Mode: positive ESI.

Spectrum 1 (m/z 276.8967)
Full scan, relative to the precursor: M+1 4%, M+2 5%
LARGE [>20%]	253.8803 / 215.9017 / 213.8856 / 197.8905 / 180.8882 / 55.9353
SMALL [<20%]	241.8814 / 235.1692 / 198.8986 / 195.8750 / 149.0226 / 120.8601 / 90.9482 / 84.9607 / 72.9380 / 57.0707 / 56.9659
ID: Likely inorganic or metal-containing ion. Confidence 0.80. Eluted at 15 s. Energy setting: 60.

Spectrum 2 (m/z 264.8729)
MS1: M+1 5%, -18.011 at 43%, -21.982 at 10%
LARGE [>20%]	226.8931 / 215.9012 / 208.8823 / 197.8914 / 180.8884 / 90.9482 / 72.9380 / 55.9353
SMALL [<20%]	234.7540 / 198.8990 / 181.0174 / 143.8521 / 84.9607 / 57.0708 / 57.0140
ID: Likely inorganic or metal-containing ion. Confidence 0.80. Eluted at 16 s. Energy setting: 60.

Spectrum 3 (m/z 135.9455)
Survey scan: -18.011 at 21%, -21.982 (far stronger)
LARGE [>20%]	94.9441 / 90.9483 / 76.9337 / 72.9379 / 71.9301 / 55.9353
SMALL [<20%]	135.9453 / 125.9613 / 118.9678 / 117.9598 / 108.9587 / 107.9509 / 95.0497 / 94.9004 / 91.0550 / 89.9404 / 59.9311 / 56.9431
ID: Likely inorganic or metal-containing ion. Confidence 0.80. Eluted at 16 s. Energy setting: 60.

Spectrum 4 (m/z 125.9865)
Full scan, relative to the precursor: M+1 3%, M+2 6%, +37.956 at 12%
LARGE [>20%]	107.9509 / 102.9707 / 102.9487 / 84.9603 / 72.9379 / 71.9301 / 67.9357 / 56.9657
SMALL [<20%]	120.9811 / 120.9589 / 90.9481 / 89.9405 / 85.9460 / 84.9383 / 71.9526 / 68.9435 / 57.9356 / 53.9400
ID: Likely inorganic or metal-containing ion. Confidence 0.80. Eluted at 17 s. Energy setting: 60.

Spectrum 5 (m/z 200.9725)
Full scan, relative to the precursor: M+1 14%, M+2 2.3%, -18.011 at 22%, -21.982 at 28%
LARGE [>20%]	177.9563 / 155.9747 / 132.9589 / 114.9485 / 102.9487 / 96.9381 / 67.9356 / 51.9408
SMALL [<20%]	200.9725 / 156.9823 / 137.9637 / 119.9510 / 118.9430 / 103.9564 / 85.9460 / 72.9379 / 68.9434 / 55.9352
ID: Likely inorganic or metal-containing ion. Confidence 0.80. Eluted at 18 s. Energy setting: 60.

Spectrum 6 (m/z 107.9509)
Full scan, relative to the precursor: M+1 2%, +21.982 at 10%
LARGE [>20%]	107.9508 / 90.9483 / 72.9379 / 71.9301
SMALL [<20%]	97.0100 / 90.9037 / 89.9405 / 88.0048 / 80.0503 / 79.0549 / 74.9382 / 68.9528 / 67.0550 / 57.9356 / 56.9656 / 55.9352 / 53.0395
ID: Likely inorganic or metal-containing ion. Confidence 0.80. Eluted at 18 s. Energy setting: 60.

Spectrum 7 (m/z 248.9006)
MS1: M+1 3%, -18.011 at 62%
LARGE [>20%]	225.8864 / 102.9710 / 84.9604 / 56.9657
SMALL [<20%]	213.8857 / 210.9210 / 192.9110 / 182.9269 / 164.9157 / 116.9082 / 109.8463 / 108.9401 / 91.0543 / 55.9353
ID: Likely inorganic or metal-containing ion. Confidence 0.80. Eluted at 18 s. Energy setting: 60.

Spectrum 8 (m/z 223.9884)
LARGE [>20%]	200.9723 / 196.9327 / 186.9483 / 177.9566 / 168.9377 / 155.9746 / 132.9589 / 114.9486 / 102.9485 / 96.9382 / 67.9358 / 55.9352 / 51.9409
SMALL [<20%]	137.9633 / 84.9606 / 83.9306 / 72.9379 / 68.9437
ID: Likely inorganic or metal-containing ion. Confidence 0.80. Eluted at 20 s. Energy setting: 60.

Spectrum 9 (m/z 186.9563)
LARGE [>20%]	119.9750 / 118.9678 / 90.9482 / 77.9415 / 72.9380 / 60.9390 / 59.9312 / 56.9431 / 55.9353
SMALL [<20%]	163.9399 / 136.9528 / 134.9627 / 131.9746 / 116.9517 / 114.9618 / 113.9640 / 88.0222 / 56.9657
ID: Likely inorganic or metal-containing ion. Confidence 0.80. Eluted at 20 s. Energy setting: 60.

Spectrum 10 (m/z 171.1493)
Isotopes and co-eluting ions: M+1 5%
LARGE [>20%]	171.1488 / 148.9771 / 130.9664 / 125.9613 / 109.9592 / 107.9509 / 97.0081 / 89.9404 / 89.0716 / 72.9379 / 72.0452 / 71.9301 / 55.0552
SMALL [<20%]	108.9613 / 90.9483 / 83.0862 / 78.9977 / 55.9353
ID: Ion formula probably C9H19N2O+. Some main peaks are unassigned, so the spectrum may be mixed. Eluted at 20 s. Energy setting: 60.

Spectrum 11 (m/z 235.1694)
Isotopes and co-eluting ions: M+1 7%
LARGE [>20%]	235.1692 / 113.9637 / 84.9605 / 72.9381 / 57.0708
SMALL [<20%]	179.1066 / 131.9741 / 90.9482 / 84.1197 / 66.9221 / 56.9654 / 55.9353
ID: Tentatively 3,5-Ditert-butyl-4-hydroxybenzaldehyde, CC(C)(C)c1cc(C=O)cc(C(C)(C)C)c1O (C15H22O2, [M+H]+). Eluted at 20 s. Energy setting: 60.

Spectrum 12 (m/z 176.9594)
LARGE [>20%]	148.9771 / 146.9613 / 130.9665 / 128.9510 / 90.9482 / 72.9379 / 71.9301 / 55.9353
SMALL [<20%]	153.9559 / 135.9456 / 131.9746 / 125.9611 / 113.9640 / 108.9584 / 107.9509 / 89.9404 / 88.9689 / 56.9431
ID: Likely inorganic or metal-containing ion. Confidence 0.80. The spectrum may be mixed. Eluted at 22 s. Energy setting: 60.

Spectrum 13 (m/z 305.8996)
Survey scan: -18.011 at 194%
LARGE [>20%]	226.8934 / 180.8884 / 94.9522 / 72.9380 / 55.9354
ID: Likely inorganic or metal-containing ion. Confidence 0.80. Eluted at 22 s. Energy setting: 60.

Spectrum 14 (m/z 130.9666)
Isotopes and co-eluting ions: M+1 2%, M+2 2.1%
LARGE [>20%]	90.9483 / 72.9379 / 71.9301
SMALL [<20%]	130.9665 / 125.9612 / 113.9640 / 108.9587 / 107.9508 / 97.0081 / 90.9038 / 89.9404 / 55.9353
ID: Likely inorganic or metal-containing ion. Confidence 0.80. Eluted at 22 s. Energy setting: 60.

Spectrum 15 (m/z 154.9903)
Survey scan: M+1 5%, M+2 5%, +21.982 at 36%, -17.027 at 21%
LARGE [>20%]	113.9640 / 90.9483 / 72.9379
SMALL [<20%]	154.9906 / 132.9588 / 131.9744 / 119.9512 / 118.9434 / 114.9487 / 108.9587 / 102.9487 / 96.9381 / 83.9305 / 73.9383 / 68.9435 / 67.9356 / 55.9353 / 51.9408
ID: Likely inorganic or metal-containing ion. Confidence 0.80. Eluted at 24 s. Energy setting: 60.

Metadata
Source: Rattus norvegicus
Mass spectrometer: Thermo Q Exactive Orbitrap
Treatment: Rhododendron molle extract
Health: CCl4-induced liver fibrosis
Time: 2 weeks
Material: feces
Dose: 0.07875 g/kg body weight
Sample metadata: concentration: 0.07875g/kg (body weight)
Data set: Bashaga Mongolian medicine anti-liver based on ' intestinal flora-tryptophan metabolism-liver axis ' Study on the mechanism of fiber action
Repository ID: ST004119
